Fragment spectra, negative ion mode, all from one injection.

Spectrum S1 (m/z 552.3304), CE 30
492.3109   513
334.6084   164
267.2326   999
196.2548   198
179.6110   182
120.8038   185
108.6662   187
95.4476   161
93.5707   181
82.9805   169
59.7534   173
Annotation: The ion is C26H51NO9P-. Some main peaks are unassigned, so the spectrum may be mixed. RT = 2.9 min

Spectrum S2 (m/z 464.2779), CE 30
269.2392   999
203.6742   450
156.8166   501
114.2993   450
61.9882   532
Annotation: Ion formula probably C22H43NO7P-. A better scan would help confirm this. RT = 3.1 min

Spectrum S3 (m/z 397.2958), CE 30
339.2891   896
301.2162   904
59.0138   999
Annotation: Ion formula probably C23H41O5-. The spectrum may be mixed. RT = 3.7 min

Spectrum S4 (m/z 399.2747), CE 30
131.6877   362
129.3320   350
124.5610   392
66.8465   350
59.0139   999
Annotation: Ion formula probably C22H39O6-. This ion alone may not settle the call. Some main peaks are unassigned, so the spectrum may be mixed. The spectrum may be mixed. RT = 3.8 min

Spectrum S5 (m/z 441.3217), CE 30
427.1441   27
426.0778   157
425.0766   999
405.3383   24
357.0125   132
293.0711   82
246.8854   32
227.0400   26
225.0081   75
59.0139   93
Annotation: Ion formula probably C25H45O6-. This ion alone may not settle the call. Some main peaks are unassigned, so the spectrum may be mixed. The spectrum may be mixed. RT = 3.8 min

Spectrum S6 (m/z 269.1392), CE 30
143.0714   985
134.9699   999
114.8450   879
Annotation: Ion formula probably C14H21O5-. The spectrum may be mixed. RT = 3.9 min

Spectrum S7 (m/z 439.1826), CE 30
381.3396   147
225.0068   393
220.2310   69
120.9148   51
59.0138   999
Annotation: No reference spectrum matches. Ranked ion formulas (unconfirmed): C19H27N4O8- 0.20. The spectrum may be mixed. RT = 4.0 min

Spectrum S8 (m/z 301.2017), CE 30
288.2354   203
239.9166   195
176.8259   221
170.1049   198
99.0455   192 C5H7O2-
87.0093   422 C3H3O3-
82.0989   180
76.9978   178
74.0140   223
59.0138   999 C2H3O2-
Annotation: Ion formula probably C16H29O5-. The spectrum may be mixed. RT = 4.4 min

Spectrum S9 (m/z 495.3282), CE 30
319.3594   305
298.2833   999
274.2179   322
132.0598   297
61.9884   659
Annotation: The ion is C24H49NO7P-. What was isolated is the M+1 isotope of that ion. The spectrum may be mixed. RT = 4.5 min

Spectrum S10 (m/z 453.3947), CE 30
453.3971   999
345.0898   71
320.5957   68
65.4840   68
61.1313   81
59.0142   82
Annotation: Ion formula probably C28H53O4-. A better scan would help confirm this. The spectrum may be mixed. RT = 4.5 min

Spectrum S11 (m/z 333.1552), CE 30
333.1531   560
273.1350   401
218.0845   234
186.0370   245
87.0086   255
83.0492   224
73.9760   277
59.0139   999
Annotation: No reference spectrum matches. Ranked ion formulas (unconfirmed): C15H25O8- 0.84. If C15H25O8-: fragment formulas: 273.1350 C13H21O6-, 87.0086 C3H3O3-, 59.0139 C2H3O2-. Neutral losses: C2H4O2 to 273.1350. RT = 4.5 min

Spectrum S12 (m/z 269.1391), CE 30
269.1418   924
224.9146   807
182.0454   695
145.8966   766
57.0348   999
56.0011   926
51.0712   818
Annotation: Ion formula probably C14H21O5-. A better scan would help confirm this. The spectrum may be mixed. RT = 4.6 min

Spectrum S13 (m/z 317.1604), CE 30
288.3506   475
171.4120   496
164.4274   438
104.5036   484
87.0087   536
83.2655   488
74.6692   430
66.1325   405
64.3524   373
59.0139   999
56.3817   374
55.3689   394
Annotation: Ion formula probably C15H25O7-. Some main peaks are unassigned, so the spectrum may be mixed. RT = 4.6 min

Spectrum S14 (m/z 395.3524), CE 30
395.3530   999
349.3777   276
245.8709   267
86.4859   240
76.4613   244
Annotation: The ion is C25H47O3-. A better scan would help confirm this. Some main peaks are unassigned, so the spectrum may be mixed. The spectrum may be mixed. RT = 4.6 min

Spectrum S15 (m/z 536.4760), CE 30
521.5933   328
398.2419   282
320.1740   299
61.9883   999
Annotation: Ion formula probably C34H63O4-. What was isolated is the M+1 isotope of that ion. RT = 4.7 min

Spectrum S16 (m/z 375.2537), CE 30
375.2485   203
356.3959   143
276.1365   166 C16H20O4-•
150.0168   134
143.0714   175 C7H11O3-
99.9806   132 C3O4-•
87.0090   235 C3H3O3-
59.0139   999 C2H3O2-
Annotation: Ion formula probably C23H35O4-. The spectrum may be mixed. RT = 4.8 min

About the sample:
Sample origin: Caenorhabditis elegans
Instrument: Thermo Orbitrap ID-X Tribrid
Sample: material: whole worms (day 1 adults); medium: NGM plates with OP50, 51 mM NaCl; genotype: osm-8(dr170) ptr-23(dr180) double mutant; method: negative mode lipidomics, C18; time: day 1 adult; sample source: C.Elegans tissue
Dataset: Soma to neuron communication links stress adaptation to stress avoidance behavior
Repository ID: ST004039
